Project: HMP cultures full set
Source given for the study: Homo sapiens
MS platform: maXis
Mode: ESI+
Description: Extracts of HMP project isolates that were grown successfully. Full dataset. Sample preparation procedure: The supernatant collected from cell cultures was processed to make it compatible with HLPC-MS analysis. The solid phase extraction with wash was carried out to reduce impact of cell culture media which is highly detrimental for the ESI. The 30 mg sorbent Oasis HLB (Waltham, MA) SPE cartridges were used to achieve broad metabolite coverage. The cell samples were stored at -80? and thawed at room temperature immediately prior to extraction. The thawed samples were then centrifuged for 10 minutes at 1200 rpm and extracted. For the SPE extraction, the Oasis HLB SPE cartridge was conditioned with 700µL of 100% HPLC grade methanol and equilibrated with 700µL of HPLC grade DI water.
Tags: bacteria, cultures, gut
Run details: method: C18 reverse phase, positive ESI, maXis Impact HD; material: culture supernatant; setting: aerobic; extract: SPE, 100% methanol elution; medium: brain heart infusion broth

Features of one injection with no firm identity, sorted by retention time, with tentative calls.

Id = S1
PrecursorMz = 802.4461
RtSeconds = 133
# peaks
Mz: 84.0799; intensity: 7; annotation: C5H10N+
Mz: 129.1025; intensity: 6; annotation: C6H13N2O+
Mz: 136.0742; intensity: 4
Mz: 147.0729; intensity: 8
Mz: 155.1177; intensity: 3; annotation: C8H15N2O+
Mz: 171.0771; intensity: 3; annotation: C7H11N2O3+
Mz: 227.1047; intensity: 3
Mz: 244.1284; intensity: 42
Mz: 245.1320; intensity: 6
Mz: 261.1252; intensity: 6
Mz: 299.2078; intensity: 5; annotation: C14H27N4O3+
Mz: 504.2423; intensity: 6
Mz: 799.3765; intensity: 6
Mz: 802.4473; intensity: 100; annotation: C38H60N9O10+ precursor
$$$$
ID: Ion C38H60N9O10+, likely [M+H]+ of C38H59N9O10; structure open.

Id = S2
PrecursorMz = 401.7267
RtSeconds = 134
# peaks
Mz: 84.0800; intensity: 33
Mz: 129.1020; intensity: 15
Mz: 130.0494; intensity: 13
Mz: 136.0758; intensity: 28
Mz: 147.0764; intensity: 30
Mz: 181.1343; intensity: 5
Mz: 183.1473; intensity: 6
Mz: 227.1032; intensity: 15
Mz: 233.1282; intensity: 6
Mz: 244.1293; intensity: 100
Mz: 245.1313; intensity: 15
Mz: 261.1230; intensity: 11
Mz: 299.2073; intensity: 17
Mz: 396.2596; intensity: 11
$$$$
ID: Fragments with one fitting formula: 130.0494 C5H8NO3+, 84.0800 C5H10N+.

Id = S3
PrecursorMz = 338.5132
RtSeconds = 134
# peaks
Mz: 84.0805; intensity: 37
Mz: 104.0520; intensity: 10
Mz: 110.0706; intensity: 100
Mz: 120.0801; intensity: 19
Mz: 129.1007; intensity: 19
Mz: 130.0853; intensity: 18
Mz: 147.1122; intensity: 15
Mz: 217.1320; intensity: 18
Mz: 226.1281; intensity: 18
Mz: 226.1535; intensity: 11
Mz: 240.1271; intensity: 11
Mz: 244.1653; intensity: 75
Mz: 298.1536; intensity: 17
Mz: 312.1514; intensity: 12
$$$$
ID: Fragments with one fitting formula: 84.0805 C5H10N+.

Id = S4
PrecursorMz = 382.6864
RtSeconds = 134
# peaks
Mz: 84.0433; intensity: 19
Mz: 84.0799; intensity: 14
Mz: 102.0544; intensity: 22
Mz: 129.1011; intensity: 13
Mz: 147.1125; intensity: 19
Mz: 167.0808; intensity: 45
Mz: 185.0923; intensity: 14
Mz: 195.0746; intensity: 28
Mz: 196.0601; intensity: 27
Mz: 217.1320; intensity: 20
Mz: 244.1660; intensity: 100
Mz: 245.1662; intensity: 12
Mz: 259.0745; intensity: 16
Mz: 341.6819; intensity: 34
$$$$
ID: Fragments with one fitting formula: 102.0544 C4H8NO2+, 84.0799 C5H10N+.

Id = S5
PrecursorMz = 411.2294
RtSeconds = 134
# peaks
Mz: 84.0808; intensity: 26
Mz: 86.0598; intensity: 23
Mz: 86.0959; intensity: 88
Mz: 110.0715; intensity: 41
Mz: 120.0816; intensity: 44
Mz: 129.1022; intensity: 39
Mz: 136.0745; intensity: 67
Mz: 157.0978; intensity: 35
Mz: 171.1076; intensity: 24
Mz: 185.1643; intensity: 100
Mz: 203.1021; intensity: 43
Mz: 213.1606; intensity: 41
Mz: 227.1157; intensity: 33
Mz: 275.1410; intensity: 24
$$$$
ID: Fragments with one fitting formula: 86.0959 C5H12N+, 86.0598 C4H8NO+, 84.0808 C5H10N+.

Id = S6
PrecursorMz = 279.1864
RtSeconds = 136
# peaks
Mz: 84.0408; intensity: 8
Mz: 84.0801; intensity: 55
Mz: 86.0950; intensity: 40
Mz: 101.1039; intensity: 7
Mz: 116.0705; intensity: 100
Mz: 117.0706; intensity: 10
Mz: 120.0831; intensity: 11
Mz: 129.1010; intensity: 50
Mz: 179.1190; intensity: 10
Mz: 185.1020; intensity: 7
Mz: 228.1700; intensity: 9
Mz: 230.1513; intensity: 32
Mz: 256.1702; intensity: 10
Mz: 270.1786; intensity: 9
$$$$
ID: Tentative composition C19H23N2+. A better scan would help confirm this. Much of the strong signal is not assigned to this ion.

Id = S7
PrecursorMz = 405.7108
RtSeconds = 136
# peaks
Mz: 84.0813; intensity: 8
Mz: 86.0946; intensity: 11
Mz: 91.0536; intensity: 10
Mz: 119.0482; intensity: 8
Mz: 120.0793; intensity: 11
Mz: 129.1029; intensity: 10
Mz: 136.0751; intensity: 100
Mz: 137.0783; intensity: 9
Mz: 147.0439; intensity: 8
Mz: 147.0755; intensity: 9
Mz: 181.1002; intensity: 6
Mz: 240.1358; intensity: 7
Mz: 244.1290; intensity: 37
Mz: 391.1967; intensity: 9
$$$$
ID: Fragments with one fitting formula: 147.0755 C5H11N2O3+, 129.1029 C6H13N2O+, 91.0536 C7H7+, 84.0813 C5H10N+.

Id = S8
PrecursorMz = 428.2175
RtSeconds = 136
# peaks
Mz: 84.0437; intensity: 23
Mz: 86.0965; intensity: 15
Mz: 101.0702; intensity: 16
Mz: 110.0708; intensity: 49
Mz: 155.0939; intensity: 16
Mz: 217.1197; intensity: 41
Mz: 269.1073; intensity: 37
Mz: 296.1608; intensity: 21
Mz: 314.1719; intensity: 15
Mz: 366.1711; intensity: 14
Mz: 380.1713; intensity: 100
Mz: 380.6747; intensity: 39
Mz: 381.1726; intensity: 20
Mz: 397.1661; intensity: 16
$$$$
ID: Fragments with one fitting formula: 101.0702 C4H9N2O+, 86.0965 C5H12N+, 84.0437 C4H6NO+.

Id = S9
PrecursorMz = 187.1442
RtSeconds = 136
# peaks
Mz: 84.0800; intensity: 70; annotation: C5H10N+ (C4H9NO2 lost)
Mz: 86.0962; intensity: 100; annotation: C5H12N+ (C4H7NO2 lost)
Mz: 129.1010; intensity: 22; annotation: C6H13N2O+ (C3H6O lost)
Mz: 132.1004; intensity: 5; annotation: C6H14NO2+ (C3H5N lost)
Mz: 147.1144; intensity: 4
Mz: 187.1461; intensity: 3
$$$$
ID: Ion C9H19N2O2+, likely [M+H]+ of C9H18N2O2; structure open.

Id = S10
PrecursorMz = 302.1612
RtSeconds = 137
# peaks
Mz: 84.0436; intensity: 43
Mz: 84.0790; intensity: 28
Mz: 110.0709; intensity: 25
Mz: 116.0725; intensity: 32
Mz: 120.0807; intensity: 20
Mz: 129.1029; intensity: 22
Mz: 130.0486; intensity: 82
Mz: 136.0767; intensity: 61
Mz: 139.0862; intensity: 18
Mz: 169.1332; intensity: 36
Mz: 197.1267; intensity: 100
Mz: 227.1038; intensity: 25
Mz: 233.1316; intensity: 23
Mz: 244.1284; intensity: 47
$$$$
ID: Fragments with one fitting formula: 129.1029 C6H13N2O+.

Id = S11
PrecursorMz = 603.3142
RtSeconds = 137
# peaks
Mz: 130.0486; intensity: 4; annotation: C5H8NO3+
Mz: 136.0754; intensity: 11; annotation: C8H10NO+
Mz: 147.0771; intensity: 19; annotation: C5H11N2O3+
Mz: 169.1329; intensity: 8; annotation: C9H17N2O+
Mz: 197.1296; intensity: 11
Mz: 227.1030; intensity: 4
Mz: 233.1286; intensity: 9; annotation: C13H17N2O2+
Mz: 244.1293; intensity: 61; annotation: C10H18N3O4+
Mz: 245.1323; intensity: 7
Mz: 261.1239; intensity: 5; annotation: C14H17N2O3+
Mz: 360.1899; intensity: 6; annotation: C19H26N3O4+
Mz: 407.1959; intensity: 13; annotation: C24H27N2O4+ (C5H16N4O4 lost)
Mz: 504.2467; intensity: 8
Mz: 603.3141; intensity: 100; annotation: C29H43N6O8+ precursor
$$$$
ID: Likely CC(C)C(N)C(=O)N1CCCC1C(=O)NC(Cc1ccc(O)cc1)C(=O)N1CCCC1C(=O)NC(CCC(N)=O)C(=O)O or a close isomer (C29H42N6O8, [M+H]+).
Structure candidates for C29H42N6O8 [M+H]+, most likely first: CC(C)C(N)C(=O)N1CCCC1C(=O)NC(Cc1ccc(O)cc1)C(=O)N1CCCC1C(=O)NC(CCC(N)=O)C(=O)O 0.75; none of these 0.25

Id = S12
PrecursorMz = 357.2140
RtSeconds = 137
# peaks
Mz: 84.0433; intensity: 60; annotation: C4H6NO+
Mz: 84.0798; intensity: 41; annotation: C5H10N+
Mz: 86.0955; intensity: 100; annotation: C5H12N+
Mz: 102.0548; intensity: 22; annotation: C4H8NO2+
Mz: 115.0861; intensity: 27; annotation: C5H11N2O+
Mz: 129.1022; intensity: 77; annotation: C6H13N2O+
Mz: 148.0604; intensity: 50; annotation: C5H10NO4+
Mz: 181.1338; intensity: 13; annotation: C10H17N2O+ (C6H12N2O4 lost)
Mz: 183.1516; intensity: 17
Mz: 213.1477; intensity: 13; annotation: C12H21O3+ (C4H8N4O2 lost)
Mz: 226.1186; intensity: 59; annotation: C10H16N3O3+ (C6H13NO2 lost)
Mz: 227.1413; intensity: 13; annotation: C14H17N3+•
Mz: 261.1431; intensity: 13; annotation: C11H21N2O5+ (C5H8N2 lost)
Mz: 339.2005; intensity: 22; annotation: C16H27N4O4+ (H2O lost)
$$$$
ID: Ion C16H29N4O5+, likely [M+H]+ of C16H28N4O5; structure open.

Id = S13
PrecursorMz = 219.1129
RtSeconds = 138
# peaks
Mz: 103.0538; intensity: 7; annotation: C8H7+ (C4H8N2O2 lost)
Mz: 113.0345; intensity: 7; annotation: C4H5N2O2+ (C8H10 lost)
Mz: 117.0566; intensity: 4
Mz: 120.0797; intensity: 100
Mz: 121.0845; intensity: 10
Mz: 128.0591; intensity: 11
Mz: 144.0829; intensity: 3
Mz: 146.0943; intensity: 21
Mz: 147.0840; intensity: 3
Mz: 157.1045; intensity: 3
Mz: 174.0856; intensity: 5
Mz: 175.0852; intensity: 3
Mz: 191.1228; intensity: 11
Mz: 219.1131; intensity: 64; annotation: C12H15N2O2+ precursor
$$$$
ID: Ion C12H15N2O2+, likely [M+H]+ of C12H14N2O2; structure open. A better scan would help confirm this.
Structure candidates for C12H14N2O2 [M+H]+, most likely first: Cyclo(L-Phe-Ala), CC1NC(=O)C(Cc2ccccc2)NC1=O 0.47; none of these 0.53

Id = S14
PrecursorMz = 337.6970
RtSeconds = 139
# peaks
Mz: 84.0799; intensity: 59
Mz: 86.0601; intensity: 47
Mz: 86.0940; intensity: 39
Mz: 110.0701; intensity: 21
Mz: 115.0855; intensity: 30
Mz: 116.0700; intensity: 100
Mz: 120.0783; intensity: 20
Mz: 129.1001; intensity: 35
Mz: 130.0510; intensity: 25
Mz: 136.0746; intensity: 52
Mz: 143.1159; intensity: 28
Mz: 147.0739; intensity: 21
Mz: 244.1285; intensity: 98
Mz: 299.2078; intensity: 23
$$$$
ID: Fragments with one fitting formula: 116.0700 C5H10NO2+, 115.0855 C5H11N2O+, 86.0601 C4H8NO+, 84.0799 C5H10N+.

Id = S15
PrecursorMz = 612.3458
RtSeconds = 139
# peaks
Mz: 86.0950; intensity: 15; annotation: C5H12N+
Mz: 110.0673; intensity: 7
Mz: 112.0867; intensity: 5; annotation: C5H10N3+
Mz: 120.0805; intensity: 7
Mz: 129.1017; intensity: 5; annotation: C6H13N2O+
Mz: 143.0788; intensity: 6
Mz: 155.0798; intensity: 5; annotation: C5H9N5O+•
Mz: 208.1076; intensity: 5; annotation: C10H14N3O2+
Mz: 226.1153; intensity: 11
Mz: 260.1216; intensity: 5
Mz: 308.1331; intensity: 7
Mz: 393.2261; intensity: 8
Mz: 610.3164; intensity: 9
Mz: 612.3461; intensity: 100; annotation: C26H46N9O8+ precursor
$$$$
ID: Ion C26H46N9O8+, likely [M+H]+ of C26H45N9O8; structure open. A better scan would help confirm this.

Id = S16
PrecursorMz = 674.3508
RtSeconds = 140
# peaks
Mz: 130.0496; intensity: 7; annotation: C5H8NO3+
Mz: 136.0763; intensity: 5; annotation: C8H10NO+
Mz: 143.1175; intensity: 4; annotation: C7H15N2O+
Mz: 147.0756; intensity: 19; annotation: C5H11N2O3+
Mz: 171.1133; intensity: 4; annotation: C8H15N2O2+
Mz: 227.1033; intensity: 5
Mz: 233.1289; intensity: 15; annotation: C13H17N2O2+
Mz: 244.1291; intensity: 100
Mz: 245.1320; intensity: 11
Mz: 261.1236; intensity: 8; annotation: C14H17N2O3+
Mz: 268.1658; intensity: 5; annotation: C13H22N3O3+
Mz: 504.2451; intensity: 70
Mz: 505.2468; intensity: 20
Mz: 674.3505; intensity: 18; annotation: C32H48N7O9+ precursor
$$$$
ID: Tentatively CC(N)C(=O)NC(C(=O)N1CCCC1C(=O)NC(Cc1ccc(O)cc1)C(=O)N1CCCC1C(=O)NC(CCC(N)=O)C(=O)O)C(C)C or a related isomer (C32H47N7O9, [M+H]+).
Structure candidates for C32H47N7O9 [M+H]+, most likely first: CC(N)C(=O)NC(C(=O)N1CCCC1C(=O)NC(Cc1ccc(O)cc1)C(=O)N1CCCC1C(=O)NC(CCC(N)=O)C(=O)O)C(C)C 0.51; none of these 0.49

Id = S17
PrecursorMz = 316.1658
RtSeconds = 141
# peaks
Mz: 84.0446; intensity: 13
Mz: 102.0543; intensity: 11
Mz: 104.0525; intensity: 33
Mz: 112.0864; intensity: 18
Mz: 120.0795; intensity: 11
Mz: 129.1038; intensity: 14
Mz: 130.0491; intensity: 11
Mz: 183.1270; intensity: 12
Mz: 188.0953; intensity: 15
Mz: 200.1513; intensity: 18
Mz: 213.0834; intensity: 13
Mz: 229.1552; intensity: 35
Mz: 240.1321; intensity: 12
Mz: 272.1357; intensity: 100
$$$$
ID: Fragments with one fitting formula: 130.0491 C5H8NO3+, 102.0543 C4H8NO2+, 84.0446 C4H6NO+.

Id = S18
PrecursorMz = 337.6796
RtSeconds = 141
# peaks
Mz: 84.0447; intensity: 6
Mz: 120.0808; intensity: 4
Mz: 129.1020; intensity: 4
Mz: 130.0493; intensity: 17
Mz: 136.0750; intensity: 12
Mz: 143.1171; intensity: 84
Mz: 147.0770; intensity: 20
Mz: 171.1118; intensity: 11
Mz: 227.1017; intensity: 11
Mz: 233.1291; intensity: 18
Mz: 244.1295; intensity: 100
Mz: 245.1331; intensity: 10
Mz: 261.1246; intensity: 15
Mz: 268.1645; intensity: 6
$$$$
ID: Fragments with one fitting formula: 130.0493 C5H8NO3+, 84.0447 C4H6NO+.

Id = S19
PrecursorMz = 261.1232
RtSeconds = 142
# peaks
Mz: 86.0588; intensity: 37; annotation: C4H8NO+ (C10H9NO2 lost)
Mz: 114.0537; intensity: 11; annotation: C5H8NO2+ (C9H9NO lost)
Mz: 120.0796; intensity: 85
Mz: 121.0817; intensity: 10
Mz: 151.0475; intensity: 3
Mz: 169.0617; intensity: 6
Mz: 170.0663; intensity: 26
Mz: 170.0977; intensity: 3
Mz: 233.1245; intensity: 5
Mz: 261.1233; intensity: 100; annotation: C14H17N2O3+ precursor
$$$$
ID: [M+H]+ of C14H16N2O3; best candidate, uncertain: cyclo(Phe-4-Hyp), O=C1C(Cc2ccccc2)N=C(O)C2CC(O)CN12. Class: Carboxylic acids and derivatives.
Structure candidates for C14H16N2O3 [M+H]+, most likely first: cyclo(Phe-4-Hyp), O=C1C(Cc2ccccc2)N=C(O)C2CC(O)CN12 0.70; cyclo(-L-Phe-D-6-Hyp), O=C1C(Cc2ccccc2)N=C(O)C2(O)CCCN12 0.10; none of these 0.20

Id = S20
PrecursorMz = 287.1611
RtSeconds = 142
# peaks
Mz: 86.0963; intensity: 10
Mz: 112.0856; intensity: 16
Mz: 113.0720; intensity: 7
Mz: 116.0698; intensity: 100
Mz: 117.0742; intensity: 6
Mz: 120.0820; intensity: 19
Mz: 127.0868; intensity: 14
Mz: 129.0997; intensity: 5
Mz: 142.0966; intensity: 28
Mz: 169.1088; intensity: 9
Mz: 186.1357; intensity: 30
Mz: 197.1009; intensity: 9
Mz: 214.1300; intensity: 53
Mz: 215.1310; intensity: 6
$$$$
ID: Fragments with one fitting formula: 127.0868 C6H11N2O+, 116.0698 C5H10NO2+, 86.0963 C5H12N+.

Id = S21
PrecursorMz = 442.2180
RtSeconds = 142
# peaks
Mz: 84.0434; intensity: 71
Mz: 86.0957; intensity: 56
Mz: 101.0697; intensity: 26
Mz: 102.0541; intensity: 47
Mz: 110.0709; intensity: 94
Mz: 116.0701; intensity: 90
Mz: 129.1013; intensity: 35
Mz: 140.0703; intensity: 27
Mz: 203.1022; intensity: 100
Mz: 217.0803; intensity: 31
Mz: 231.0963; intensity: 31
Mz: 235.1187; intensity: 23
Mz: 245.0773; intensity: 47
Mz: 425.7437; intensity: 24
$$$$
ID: Fragments with one fitting formula: 116.0701 C5H10NO2+, 102.0541 C4H8NO2+, 101.0697 C4H9N2O+, 86.0957 C5H12N+. Formula candidates: C20H32N3O8+ (score 0.10, explains 96%).

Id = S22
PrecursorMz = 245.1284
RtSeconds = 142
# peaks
Mz: 84.0438; intensity: 10; annotation: C4H6NO+ (C10H11NO lost)
Mz: 118.0623; intensity: 9
Mz: 120.0758; intensity: 23
Mz: 131.0717; intensity: 9
Mz: 132.0784; intensity: 9
Mz: 167.0741; intensity: 43
Mz: 168.0798; intensity: 18
Mz: 170.0946; intensity: 18
Mz: 171.1062; intensity: 16
Mz: 172.1111; intensity: 100; annotation: C12H14N+ (C2H3NO2 lost)
Mz: 182.0969; intensity: 41; annotation: C13H12N+ (CH5NO2 lost)
Mz: 210.0994; intensity: 10
Mz: 228.1042; intensity: 50
Mz: 245.1289; intensity: 24; annotation: C14H17N2O2+ precursor
$$$$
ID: Ion C14H17N2O2+, likely [M+H]+ of C14H16N2O2; structure open. A better scan would help confirm this.
Structure candidates for C14H16N2O2 [M+H]+, most likely first: CCC1NC(C(=O)O)Cc2c1[nH]c1ccccc21 0.18; CC1(C)NC(C(=O)O)Cc2c1[nH]c1ccccc21 0.04; none of these 0.78

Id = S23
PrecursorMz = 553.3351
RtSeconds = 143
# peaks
Mz: 86.0961; intensity: 7; annotation: C5H12N+
Mz: 120.0806; intensity: 17
Mz: 130.0498; intensity: 12; annotation: C5H8NO3+
Mz: 136.0752; intensity: 20; annotation: C8H10NO+
Mz: 147.0757; intensity: 18; annotation: C5H11N2O3+
Mz: 183.1496; intensity: 13; annotation: C10H19N2O+
Mz: 211.1440; intensity: 13; annotation: C11H19N2O2+
Mz: 244.1297; intensity: 100
Mz: 245.1139; intensity: 74
Mz: 246.1173; intensity: 8
Mz: 283.1435; intensity: 7; annotation: C17H19N2O2+
Mz: 310.2097; intensity: 6
Mz: 343.2000; intensity: 6; annotation: C20H27N2O3+
Mz: 553.3343; intensity: 78; annotation: C26H45N6O7+ precursor
$$$$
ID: Tentatively CC(C)CC(N)C(=O)N1CCCC1C(=O)NC(C(=O)N1CCCC1C(=O)NC(CCC(N)=O)C(=O)O)C(C)C or a related isomer (C26H44N6O7, [M+H]+).
Structure candidates for C26H44N6O7 [M+H]+, most likely first: CC(C)CC(N)C(=O)N1CCCC1C(=O)NC(C(=O)N1CCCC1C(=O)NC(CCC(N)=O)C(=O)O)C(C)C 0.58; CCC(C)C(N)C(=O)N1CCCC1C(=O)NC(C(=O)N1CCCC1C(=O)NC(CCC(N)=O)C(=O)O)C(C)C (in silico) 0.05; none of these 0.37

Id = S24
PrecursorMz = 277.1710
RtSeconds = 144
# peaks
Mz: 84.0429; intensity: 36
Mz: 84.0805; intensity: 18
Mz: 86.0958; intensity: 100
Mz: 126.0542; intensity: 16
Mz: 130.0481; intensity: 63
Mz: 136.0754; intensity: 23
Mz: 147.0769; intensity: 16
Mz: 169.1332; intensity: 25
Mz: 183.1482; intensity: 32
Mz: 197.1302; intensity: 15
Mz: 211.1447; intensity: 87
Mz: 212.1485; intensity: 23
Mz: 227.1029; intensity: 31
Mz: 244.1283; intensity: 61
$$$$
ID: Fragments with one fitting formula: 86.0958 C5H12N+, 84.0805 C5H10N+.

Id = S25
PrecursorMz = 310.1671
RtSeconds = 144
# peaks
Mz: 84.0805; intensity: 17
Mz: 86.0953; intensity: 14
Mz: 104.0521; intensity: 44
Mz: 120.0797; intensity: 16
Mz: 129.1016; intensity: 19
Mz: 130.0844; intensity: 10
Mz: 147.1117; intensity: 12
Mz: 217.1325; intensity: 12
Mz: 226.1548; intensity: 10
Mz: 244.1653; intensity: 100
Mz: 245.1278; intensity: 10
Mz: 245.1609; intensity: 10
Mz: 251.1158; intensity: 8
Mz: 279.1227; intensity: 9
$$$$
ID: Fragments with one fitting formula: 86.0953 C5H12N+, 84.0805 C5H10N+.

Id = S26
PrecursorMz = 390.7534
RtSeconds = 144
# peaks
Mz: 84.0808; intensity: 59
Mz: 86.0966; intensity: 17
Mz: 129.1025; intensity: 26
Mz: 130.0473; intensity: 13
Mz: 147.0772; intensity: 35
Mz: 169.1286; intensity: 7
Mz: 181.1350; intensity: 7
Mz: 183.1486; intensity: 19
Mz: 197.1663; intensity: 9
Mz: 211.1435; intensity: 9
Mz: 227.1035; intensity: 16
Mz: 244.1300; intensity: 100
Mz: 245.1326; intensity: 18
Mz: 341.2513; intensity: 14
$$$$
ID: Fragments with one fitting formula: 129.1025 C6H13N2O+, 86.0966 C5H12N+, 84.0808 C5H10N+.

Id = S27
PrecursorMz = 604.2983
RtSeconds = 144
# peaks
Mz: 116.0706; intensity: 5; annotation: C5H10NO2+
Mz: 136.0752; intensity: 15; annotation: C8H10NO+
Mz: 169.1337; intensity: 14; annotation: C9H17N2O+
Mz: 197.1285; intensity: 8; annotation: C10H17N2O2+
Mz: 227.1028; intensity: 12; annotation: C10H15N2O4+
Mz: 233.1286; intensity: 8; annotation: C13H17N2O2+
Mz: 245.1136; intensity: 5; annotation: C10H17N2O5+
Mz: 261.1234; intensity: 13; annotation: C14H17N2O3+
Mz: 326.1707; intensity: 8; annotation: C15H24N3O5+
Mz: 360.1930; intensity: 12
Mz: 441.2335; intensity: 9; annotation: C20H33N4O7+ (C9H9NO2 lost)
Mz: 489.2353; intensity: 39
Mz: 490.2372; intensity: 10
Mz: 604.2977; intensity: 100; annotation: C29H42N5O9+ precursor
$$$$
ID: Likely beta-casochemotide-1, CC(C)C(NC(=O)C1CCCN1C(=O)C(N)Cc1ccc(O)cc1)C(=O)NC(CCC(=O)O)C(=O)N1CCCC1C(=O)O or a close isomer (C29H41N5O9, [M+H]+).
Structure candidates for C29H41N5O9 [M+H]+, most likely first: beta-casochemotide-1, CC(C)C(NC(=O)C1CCCN1C(=O)C(N)Cc1ccc(O)cc1)C(=O)NC(CCC(=O)O)C(=O)N1CCCC1C(=O)O 0.77; none of these 0.23

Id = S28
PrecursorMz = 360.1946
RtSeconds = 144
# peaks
Mz: 86.0958; intensity: 7; annotation: C5H12N+
Mz: 104.0526; intensity: 23; annotation: C4H10NS+
Mz: 116.0720; intensity: 5
Mz: 120.0801; intensity: 8
Mz: 129.1034; intensity: 8
Mz: 181.0967; intensity: 6; annotation: C9H13N2O2+ (C7H17NO2S lost)
Mz: 201.1037; intensity: 14; annotation: C9H17N2OS+ (C7H13NO3 lost)
Mz: 217.1328; intensity: 11; annotation: C13H17N2O+ (C3H13NO3S lost)
Mz: 229.0989; intensity: 15; annotation: C10H17N2O2S+ (C6H13NO2 lost)
Mz: 229.1543; intensity: 100; annotation: C11H21N2O3+ (C5H9NOS lost)
Mz: 230.1559; intensity: 13
Mz: 245.1286; intensity: 11; annotation: C14H17N2O2+ (C2H13NO2S lost)
Mz: 263.1424; intensity: 5; annotation: C11H23N2O3S+ (C5H7NO lost)
Mz: 360.1952; intensity: 37; annotation: C16H30N3O4S+ precursor
$$$$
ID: Ion C16H30N3O4S+, likely [M+H]+ of C16H29N3O4S; structure open.
Structure candidates for C16H29N3O4S [M+H]+, most likely first: Met-Pro-Ile, CCC(C)C(NC(=O)C1CCCN1C(=O)C(N)CCSC)C(=O)O 0.26; Met-Pro-Leu, CSCCC(N)C(=O)N1CCCC1C(=O)NC(CC(C)C)C(=O)O 0.21; none of these 0.53

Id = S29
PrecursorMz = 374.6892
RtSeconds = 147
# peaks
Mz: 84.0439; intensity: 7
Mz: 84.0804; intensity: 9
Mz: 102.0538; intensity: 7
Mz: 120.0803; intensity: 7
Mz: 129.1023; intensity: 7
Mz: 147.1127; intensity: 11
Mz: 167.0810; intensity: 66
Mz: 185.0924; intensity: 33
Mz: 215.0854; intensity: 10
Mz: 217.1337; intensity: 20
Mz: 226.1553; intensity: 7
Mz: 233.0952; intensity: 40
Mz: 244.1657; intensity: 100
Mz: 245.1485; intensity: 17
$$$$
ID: Fragments with one fitting formula: 102.0538 C4H8NO2+, 84.0804 C5H10N+, 84.0439 C4H6NO+.
